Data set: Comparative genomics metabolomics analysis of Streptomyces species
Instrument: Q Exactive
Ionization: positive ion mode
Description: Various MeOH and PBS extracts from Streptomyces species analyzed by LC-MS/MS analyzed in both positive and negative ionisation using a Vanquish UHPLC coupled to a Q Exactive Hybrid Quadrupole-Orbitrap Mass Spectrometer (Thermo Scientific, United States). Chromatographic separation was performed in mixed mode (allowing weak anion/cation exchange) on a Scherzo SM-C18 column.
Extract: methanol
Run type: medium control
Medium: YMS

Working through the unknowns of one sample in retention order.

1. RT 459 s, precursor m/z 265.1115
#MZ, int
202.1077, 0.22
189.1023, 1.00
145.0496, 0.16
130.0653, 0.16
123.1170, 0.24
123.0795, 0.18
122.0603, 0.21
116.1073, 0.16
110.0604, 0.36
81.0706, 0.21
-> Candidate ion formulas, none certain: C12H17N4OS+, score 0.69. Assuming C12H17N4OS+: fragment formulas: 189.1023 C11H13N2O+, 130.0653 C9H8N+, 123.1170 C9H15+, 122.0603 C7H8NO+, 116.1073 C6H14NO+, 110.0604 C6H8NO+, 81.0706 C6H9+. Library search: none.

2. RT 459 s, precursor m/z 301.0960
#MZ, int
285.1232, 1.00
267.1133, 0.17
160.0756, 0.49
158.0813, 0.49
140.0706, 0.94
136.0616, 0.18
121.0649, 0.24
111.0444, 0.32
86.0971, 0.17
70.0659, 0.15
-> Small ions: 160.0756 C10H10NO+, 158.0813 C7H12NO3+, 140.0706 C7H10NO2+, 136.0616 C5H6N5+, 121.0649 C8H9O+, 111.0444 C6H7O2+. Possible markers: 136.0616 (protonated adenine). No confident formula. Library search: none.

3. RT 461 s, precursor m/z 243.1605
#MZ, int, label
243.1614, 1.00, C14H19N4+ (precursor)
225.1022, 0.02, 
193.0973, 0.02, 
165.1023, 0.03, 
160.0756, 0.07, C8H8N4+•
153.1021, 0.02, 
136.0995, 0.12, C8H12N2+•
135.0917, 0.18, C8H11N2+
86.0970, 0.14, C5H12N+
84.0813, 0.03, C5H10N+
-> Tentative composition C14H19N4+. Confidence 0.60.

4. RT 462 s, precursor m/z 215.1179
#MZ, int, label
199.1228, 0.21, 
199.0860, 0.19, C12H11N2O+ (loss of CH4)
190.0497, 0.11, 
121.0650, 1.00, C8H9O+ (loss of C5H6N2)
111.0555, 0.07, C5H7N2O+
107.0494, 0.06, C7H7O+
103.0546, 0.05, C8H7+
97.0764, 0.75, C5H9N2+
93.0704, 0.10, C7H9+
91.0547, 0.10, C7H7+
-> Ion formula C13H15N2O+; adduct and structure open. This scan alone may not settle the call. Confidence 0.92.

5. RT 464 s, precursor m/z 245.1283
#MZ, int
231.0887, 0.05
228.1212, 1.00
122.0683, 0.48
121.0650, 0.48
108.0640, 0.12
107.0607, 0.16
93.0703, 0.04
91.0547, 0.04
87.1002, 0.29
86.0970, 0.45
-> Tentative composition C14H17N2O2+. Much of the strong signal is not assigned to this ion.

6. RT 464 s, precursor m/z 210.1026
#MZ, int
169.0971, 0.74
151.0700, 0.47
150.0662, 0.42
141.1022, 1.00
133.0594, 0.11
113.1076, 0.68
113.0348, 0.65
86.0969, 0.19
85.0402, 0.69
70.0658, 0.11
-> Small ions: 113.1076 C6H13N2+, 86.0969 C5H12N+. Possible markers: 86.0969 (leucine or isoleucine immonium). No confident formula. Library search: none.

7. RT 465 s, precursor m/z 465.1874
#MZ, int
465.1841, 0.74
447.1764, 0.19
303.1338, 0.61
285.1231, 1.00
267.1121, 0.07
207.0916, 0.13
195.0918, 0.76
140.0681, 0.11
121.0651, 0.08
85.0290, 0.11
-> Small ions: 121.0651 C8H9O+, 85.0290 C4H5O2+. No confident formula. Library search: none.

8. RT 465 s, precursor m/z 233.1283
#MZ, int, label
217.1341, 0.33, 
195.1129, 0.23, C10H15N2O2+ (loss of C3H2)
175.1109, 0.09, 
121.0650, 0.35, C8H9O+
107.0495, 1.00, C7H7O+
105.0703, 0.11, C8H9+
95.0497, 0.20, C6H7O+
93.0704, 0.15, C7H9+
91.0547, 0.15, C7H7+
70.0658, 0.10, C4H8N+
-> Tentative composition C13H17N2O2+. Confidence 0.63.
